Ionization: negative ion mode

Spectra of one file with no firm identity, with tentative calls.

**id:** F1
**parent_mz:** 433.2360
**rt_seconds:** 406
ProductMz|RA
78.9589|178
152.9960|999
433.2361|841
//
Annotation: A weak lead: LPA 18:2, C21H39O7P, [M-H]-. (p = 0.85).
Peaks:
- 78.9589 = O3P-
- 152.9960 = C3H6O5P-
- 433.2361 = C21H38O7P- (precursor)

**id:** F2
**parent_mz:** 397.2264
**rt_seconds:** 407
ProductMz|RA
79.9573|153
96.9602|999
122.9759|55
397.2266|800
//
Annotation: [M-H]- of C18H38O7S; a weak lead is 2-[2-(2-dodecoxyethoxy)ethoxy]ethyl hydrogen sulfate, CCCCCCCCCCCCOCCOCCOCCOS(=O)(=O)O or something close to it. (p = 0.59).
Peaks:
- 96.9602 = HO4S-
- 122.9759 = C2H3O4S-
- 397.2266 = C18H37O7S- (precursor)
Chance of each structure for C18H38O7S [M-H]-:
- 2-[2-(2-dodecoxyethoxy)ethoxy]ethyl hydrogen sulfate, CCCCCCCCCCCCOCCOCCOCCOS(=O)(=O)O (59%)
- other (41%)

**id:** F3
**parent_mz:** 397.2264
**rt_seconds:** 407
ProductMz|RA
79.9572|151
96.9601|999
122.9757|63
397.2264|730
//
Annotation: [M-H]- of C18H38O7S; a weak lead is 2-[2-(2-dodecoxyethoxy)ethoxy]ethyl hydrogen sulfate, CCCCCCCCCCCCOCCOCCOCCOS(=O)(=O)O or something close to it. (p = 0.59).
Peaks:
- 96.9601 = HO4S-
- 122.9757 = C2H3O4S-
- 397.2264 = C18H37O7S- (precursor)
Chance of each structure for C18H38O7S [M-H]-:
- 2-[2-(2-dodecoxyethoxy)ethoxy]ethyl hydrogen sulfate, CCCCCCCCCCCCOCCOCCOCCOS(=O)(=O)O (59%)
- other (41%)

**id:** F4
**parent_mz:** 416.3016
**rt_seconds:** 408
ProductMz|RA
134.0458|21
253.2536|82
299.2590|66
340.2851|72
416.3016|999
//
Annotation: Best ion formula, uncertain: C22H42NO6-. (p = 0.65).
Peaks:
- 134.0458 = C4H8NO4-
- 253.2536 = C17H33O- (loss of C5H9NO5)
- 299.2590 = C18H35O3- (loss of C4H7NO3)
- 340.2851 = C20H38NO3- (loss of C2H4O3)
- 416.3016 = C22H42NO6- (precursor)

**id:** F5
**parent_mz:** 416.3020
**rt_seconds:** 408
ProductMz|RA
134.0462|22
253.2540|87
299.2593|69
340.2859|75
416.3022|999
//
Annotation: Best ion formula, uncertain: C22H42NO6-. (p = 0.65).
Peaks:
- 134.0462 = C4H8NO4-
- 253.2540 = C17H33O- (loss of C5H9NO5)
- 299.2593 = C18H35O3- (loss of C4H7NO3)
- 340.2859 = C20H38NO3- (loss of C2H4O3)
- 416.3022 = C22H42NO6- (precursor)

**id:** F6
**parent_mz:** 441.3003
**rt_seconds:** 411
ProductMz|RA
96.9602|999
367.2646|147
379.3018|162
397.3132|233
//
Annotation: Best ion formula, uncertain: C28H41O4-. A better scan would help confirm this.

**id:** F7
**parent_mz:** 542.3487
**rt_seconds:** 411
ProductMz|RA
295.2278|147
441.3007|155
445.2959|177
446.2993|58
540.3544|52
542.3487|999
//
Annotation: C32H48NO6-; most likely C32H49NO6 as [M-H]-. No structure assigned. A better scan would help confirm this. (p = 0.86).
Peaks:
- 295.2278 = C18H31O3-
- 441.3007 = C28H41O4- (loss of C4H7NO2)
- 445.2959 = C27H41O5- (loss of C5H7NO)
- 542.3487 = C32H48NO6- (precursor)
Chance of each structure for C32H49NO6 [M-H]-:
- C=C(C)C1CCC2(C(=O)O)CCC3(C)C(CCC4C5(C)CCC(O)C(C)(C(=O)NCC(=O)O)C5CCC43C)C12 (15%)
- C=C(C)C1CCC2(C(=O)NCC(=O)O)CCC3(C)C(CCC4C5(C)CCC(O)C(C)(C(=O)O)C5CCC43C)C12 (3%)
- other (82%)

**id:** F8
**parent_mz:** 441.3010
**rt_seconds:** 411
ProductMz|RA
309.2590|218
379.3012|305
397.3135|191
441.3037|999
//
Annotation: Best ion formula, uncertain: C28H41O4-. (p = 0.83).
Peaks:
- 309.2590 = C23H33- (loss of C5H8O4)
- 379.3012 = C27H39O- (loss of CH2O3)
- 441.3037 = C28H41O4- (precursor)

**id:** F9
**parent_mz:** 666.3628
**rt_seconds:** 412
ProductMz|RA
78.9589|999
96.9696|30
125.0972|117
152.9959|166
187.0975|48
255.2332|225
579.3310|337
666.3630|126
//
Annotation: Probably PS 25:1;O2, C31H58NO12P, as [M-H]-. (p = 0.83).
Peaks:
- 78.9589 = O3P-
- 125.0972 = C8H13O-
- 152.9959 = C3H6O5P-
- 187.0975 = C9H15O4-
- 255.2332 = C16H31O2-
- 579.3310 = C28H52O10P- (loss of C3H5NO2)
- 666.3630 = C31H57NO12P- (precursor)

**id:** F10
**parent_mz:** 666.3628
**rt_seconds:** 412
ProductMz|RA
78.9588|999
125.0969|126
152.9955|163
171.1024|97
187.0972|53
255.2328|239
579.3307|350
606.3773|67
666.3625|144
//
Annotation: Probably PS 25:1;O2, C31H58NO12P, as [M-H]-. (p = 0.83).
Peaks:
- 78.9588 = O3P-
- 125.0969 = C8H13O-
- 152.9955 = C3H6O5P-
- 171.1024 = C9H15O3-
- 187.0972 = C9H15O4-
- 255.2328 = C16H31O2-
- 579.3307 = C28H52O10P- (loss of C3H5NO2)
- 666.3625 = C31H57NO12P- (precursor)

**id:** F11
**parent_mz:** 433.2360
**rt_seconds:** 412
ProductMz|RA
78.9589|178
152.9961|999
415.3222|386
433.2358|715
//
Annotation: C21H38O7P-; most likely C21H39O7P as [M-H]-. No structure assigned. (p = 0.89).
Peaks:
- 78.9589 = O3P-
- 152.9961 = C3H6O5P-
- 433.2358 = C21H38O7P- (precursor)

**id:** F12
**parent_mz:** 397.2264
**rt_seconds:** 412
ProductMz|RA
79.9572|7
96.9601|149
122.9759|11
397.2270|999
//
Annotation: [M-H]- of C18H38O7S; a weak lead is 2-[2-(2-dodecoxyethoxy)ethoxy]ethyl hydrogen sulfate, CCCCCCCCCCCCOCCOCCOCCOS(=O)(=O)O or something close to it. (p = 0.59).
Peaks:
- 96.9601 = HO4S-
- 122.9759 = C2H3O4S-
- 397.2270 = C18H37O7S- (precursor)
Chance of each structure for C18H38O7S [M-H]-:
- 2-[2-(2-dodecoxyethoxy)ethoxy]ethyl hydrogen sulfate, CCCCCCCCCCCCOCCOCCOCCOS(=O)(=O)O (59%)
- other (41%)

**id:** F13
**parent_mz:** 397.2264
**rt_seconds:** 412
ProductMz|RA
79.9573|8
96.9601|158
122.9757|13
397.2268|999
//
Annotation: [M-H]- of C18H38O7S; a weak lead is 2-[2-(2-dodecoxyethoxy)ethoxy]ethyl hydrogen sulfate, CCCCCCCCCCCCOCCOCCOCCOS(=O)(=O)O or something close to it. (p = 0.59).
Peaks:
- 96.9601 = HO4S-
- 122.9757 = C2H3O4S-
- 397.2268 = C18H37O7S- (precursor)
Chance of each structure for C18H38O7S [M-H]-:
- 2-[2-(2-dodecoxyethoxy)ethoxy]ethyl hydrogen sulfate, CCCCCCCCCCCCOCCOCCOCCOS(=O)(=O)O (59%)
- other (41%)

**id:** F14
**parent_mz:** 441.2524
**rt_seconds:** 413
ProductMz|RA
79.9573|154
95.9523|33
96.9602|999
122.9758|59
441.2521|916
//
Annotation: [M-H]- of C20H42O8S; a weak lead is CCCCCCCCCCCCOCCOCCOCCOCCOS(=O)(=O)O or something close to it. (p = 0.59).
Peaks:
- 96.9602 = HO4S-
- 122.9758 = C2H3O4S-
- 441.2521 = C20H41O8S- (precursor)
Chance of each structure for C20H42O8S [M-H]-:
- CCCCCCCCCCCCOCCOCCOCCOCCOS(=O)(=O)O (59%)
- other (41%)

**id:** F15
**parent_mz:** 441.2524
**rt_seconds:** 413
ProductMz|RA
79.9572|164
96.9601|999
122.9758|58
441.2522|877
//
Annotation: [M-H]- of C20H42O8S; a weak lead is CCCCCCCCCCCCOCCOCCOCCOCCOS(=O)(=O)O or something close to it. (p = 0.59).
Peaks:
- 96.9601 = HO4S-
- 122.9758 = C2H3O4S-
- 441.2522 = C20H41O8S- (precursor)
Chance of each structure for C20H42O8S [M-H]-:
- CCCCCCCCCCCCOCCOCCOCCOCCOS(=O)(=O)O (59%)
- other (41%)

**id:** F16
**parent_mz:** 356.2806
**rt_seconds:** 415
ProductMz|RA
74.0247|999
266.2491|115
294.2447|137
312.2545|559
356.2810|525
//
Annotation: [M-H]- of C20H39NO4; probably Thr-C16:0, CCCCCCCCCCCCCCCC(=O)NC(C(=O)O)C(C)O or a near isomer. (p = 0.84).
Peaks:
- 74.0247 = C2H4NO2-
- 266.2491 = C17H32NO- (loss of C3H6O3)
- 294.2447 = C18H32NO2- (loss of C2H6O2)
- 312.2545 = C18H34NO3- (loss of C2H4O)
- 356.2810 = C20H38NO4- (precursor)
Chance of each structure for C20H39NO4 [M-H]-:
- Thr-C16:0, CCCCCCCCCCCCCCCC(=O)NC(C(=O)O)C(C)O (84%)
- other (16%)

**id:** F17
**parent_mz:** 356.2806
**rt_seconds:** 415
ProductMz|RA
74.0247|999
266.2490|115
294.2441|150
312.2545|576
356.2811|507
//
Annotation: [M-H]- of C20H39NO4; probably Thr-C16:0, CCCCCCCCCCCCCCCC(=O)NC(C(=O)O)C(C)O or a near isomer. (p = 0.84).
Peaks:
- 74.0247 = C2H4NO2-
- 266.2490 = C17H32NO- (loss of C3H6O3)
- 294.2441 = C18H32NO2- (loss of C2H6O2)
- 312.2545 = C18H34NO3- (loss of C2H4O)
- 356.2811 = C20H38NO4- (precursor)
Chance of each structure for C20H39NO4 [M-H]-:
- Thr-C16:0, CCCCCCCCCCCCCCCC(=O)NC(C(=O)O)C(C)O (84%)
- other (16%)

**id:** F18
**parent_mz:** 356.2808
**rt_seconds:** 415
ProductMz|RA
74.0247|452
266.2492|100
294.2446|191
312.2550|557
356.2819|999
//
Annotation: [M-H]- of C20H39NO4; probably Thr-C16:0, CCCCCCCCCCCCCCCC(=O)NC(C(=O)O)C(C)O or a near isomer. (p = 0.84).
Peaks:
- 74.0247 = C2H4NO2-
- 266.2492 = C17H32NO- (loss of C3H6O3)
- 294.2446 = C18H32NO2- (loss of C2H6O2)
- 312.2550 = C18H34NO3- (loss of C2H4O)
- 356.2819 = C20H38NO4- (precursor)
Chance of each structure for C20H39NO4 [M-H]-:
- Thr-C16:0, CCCCCCCCCCCCCCCC(=O)NC(C(=O)O)C(C)O (84%)
- other (16%)

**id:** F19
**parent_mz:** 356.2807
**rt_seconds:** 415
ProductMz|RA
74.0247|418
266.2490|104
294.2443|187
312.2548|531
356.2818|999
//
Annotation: [M-H]- of C20H39NO4; probably Thr-C16:0, CCCCCCCCCCCCCCCC(=O)NC(C(=O)O)C(C)O or a near isomer. (p = 0.84).
Peaks:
- 74.0247 = C2H4NO2-
- 266.2490 = C17H32NO- (loss of C3H6O3)
- 294.2443 = C18H32NO2- (loss of C2H6O2)
- 312.2548 = C18H34NO3- (loss of C2H4O)
- 356.2818 = C20H38NO4- (precursor)
Chance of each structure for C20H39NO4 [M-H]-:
- Thr-C16:0, CCCCCCCCCCCCCCCC(=O)NC(C(=O)O)C(C)O (84%)
- other (16%)

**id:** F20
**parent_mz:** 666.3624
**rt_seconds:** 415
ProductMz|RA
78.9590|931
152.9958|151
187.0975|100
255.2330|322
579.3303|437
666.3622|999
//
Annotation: Probably PS 25:1;O2, C31H58NO12P, as [M-H]-. (p = 0.83).
Peaks:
- 78.9590 = O3P-
- 152.9958 = C3H6O5P-
- 187.0975 = C9H15O4-
- 255.2330 = C16H31O2-
- 579.3303 = C28H52O10P- (loss of C3H5NO2)
- 666.3622 = C31H57NO12P- (precursor)

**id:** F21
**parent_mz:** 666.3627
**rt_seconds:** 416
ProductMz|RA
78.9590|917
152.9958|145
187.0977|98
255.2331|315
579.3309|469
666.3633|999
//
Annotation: Probably PS 25:1;O2, C31H58NO12P, as [M-H]-. (p = 0.83).
Peaks:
- 78.9590 = O3P-
- 152.9958 = C3H6O5P-
- 187.0977 = C9H15O4-
- 255.2331 = C16H31O2-
- 579.3309 = C28H52O10P- (loss of C3H5NO2)
- 666.3633 = C31H57NO12P- (precursor)

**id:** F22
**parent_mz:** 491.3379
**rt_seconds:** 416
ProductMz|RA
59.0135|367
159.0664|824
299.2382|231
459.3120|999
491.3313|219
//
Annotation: Best ion formula, uncertain: C29H47O6-. (p = 0.66).
Peaks:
- 59.0135 = C2H3O2-
- 159.0664 = C7H11O4-
- 299.2382 = C21H31O- (loss of C8H16O5)
- 459.3120 = C28H43O5- (loss of CH4O)

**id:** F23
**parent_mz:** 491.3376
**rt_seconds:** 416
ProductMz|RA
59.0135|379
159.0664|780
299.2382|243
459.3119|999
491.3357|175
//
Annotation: Best ion formula, uncertain: C29H47O6-. (p = 0.66).
Peaks:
- 59.0135 = C2H3O2-
- 159.0664 = C7H11O4-
- 299.2382 = C21H31O- (loss of C8H16O5)
- 459.3119 = C28H43O5- (loss of CH4O)
- 491.3357 = C29H47O6- (precursor)

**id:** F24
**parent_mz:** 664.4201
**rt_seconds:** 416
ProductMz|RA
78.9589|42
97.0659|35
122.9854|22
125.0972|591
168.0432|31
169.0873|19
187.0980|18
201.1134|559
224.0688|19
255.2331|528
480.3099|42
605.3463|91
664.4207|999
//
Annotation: A weak lead: PC 25:1;O2, C33H64NO10P, [M-H]-. (p = 0.57).
Peaks:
- 78.9589 = O3P-
- 97.0659 = C6H9O-
- 125.0972 = C8H13O-
- 168.0432 = C4H11NO4P-
- 201.1134 = C10H17O4-
- 255.2331 = C16H31O2-
- 480.3099 = C23H47NO7P- (loss of C10H16O3)
- 605.3463 = C30H54O10P- (loss of C3H9N)
- 664.4207 = C33H63NO10P- (precursor)

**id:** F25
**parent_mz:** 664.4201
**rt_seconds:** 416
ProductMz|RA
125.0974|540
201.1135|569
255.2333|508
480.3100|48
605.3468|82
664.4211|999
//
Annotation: A weak lead: PC 25:1;O2, C33H64NO10P, [M-H]-. (p = 0.57).
Peaks:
- 125.0974 = C8H13O-
- 201.1135 = C10H17O4-
- 255.2333 = C16H31O2-
- 480.3100 = C23H47NO7P- (loss of C10H16O3)
- 605.3468 = C30H54O10P- (loss of C3H9N)
- 664.4211 = C33H63NO10P- (precursor)

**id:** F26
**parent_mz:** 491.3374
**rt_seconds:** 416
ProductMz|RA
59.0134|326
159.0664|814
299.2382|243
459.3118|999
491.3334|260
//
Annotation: Best ion formula, uncertain: C29H47O6-. (p = 0.66).
Peaks:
- 59.0134 = C2H3O2-
- 159.0664 = C7H11O4-
- 299.2382 = C21H31O- (loss of C8H16O5)
- 459.3118 = C28H43O5- (loss of CH4O)
- 491.3334 = C29H47O6- (precursor)

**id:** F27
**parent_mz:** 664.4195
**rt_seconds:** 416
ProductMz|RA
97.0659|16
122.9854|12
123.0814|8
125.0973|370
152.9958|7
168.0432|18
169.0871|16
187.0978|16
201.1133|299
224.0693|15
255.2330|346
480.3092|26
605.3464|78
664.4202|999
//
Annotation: A weak lead: PC 25:1;O2, C33H64NO10P, [M-H]-. (p = 0.57).
Peaks:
- 97.0659 = C6H9O-
- 125.0973 = C8H13O-
- 168.0432 = C4H11NO4P-
- 169.0871 = C9H13O3-
- 187.0978 = C9H15O4-
- 201.1133 = C10H17O4-
- 224.0693 = C7H15NO5P-
- 255.2330 = C16H31O2-
- 480.3092 = C23H47NO7P- (loss of C10H16O3)
- 605.3464 = C30H54O10P- (loss of C3H9N)
- 664.4202 = C33H63NO10P- (precursor)

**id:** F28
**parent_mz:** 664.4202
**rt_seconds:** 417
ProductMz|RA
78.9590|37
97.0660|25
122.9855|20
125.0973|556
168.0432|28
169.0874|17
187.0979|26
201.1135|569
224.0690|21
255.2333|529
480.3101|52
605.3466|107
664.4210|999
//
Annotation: A weak lead: PC 25:1;O2, C33H64NO10P, [M-H]-. (p = 0.57).
Peaks:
- 78.9590 = O3P-
- 97.0660 = C6H9O-
- 125.0973 = C8H13O-
- 168.0432 = C4H11NO4P-
- 187.0979 = C9H15O4-
- 201.1135 = C10H17O4-
- 255.2333 = C16H31O2-
- 480.3101 = C23H47NO7P- (loss of C10H16O3)
- 605.3466 = C30H54O10P- (loss of C3H9N)
- 664.4210 = C33H63NO10P- (precursor)

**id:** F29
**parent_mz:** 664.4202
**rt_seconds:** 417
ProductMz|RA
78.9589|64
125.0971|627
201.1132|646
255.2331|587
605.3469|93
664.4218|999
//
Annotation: A weak lead: PC 25:1;O2, C33H64NO10P, [M-H]-. (p = 0.57).
Peaks:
- 78.9589 = O3P-
- 125.0971 = C8H13O-
- 201.1132 = C10H17O4-
- 255.2331 = C16H31O2-
- 605.3469 = C30H54O10P- (loss of C3H9N)
- 664.4218 = C33H63NO10P- (precursor)
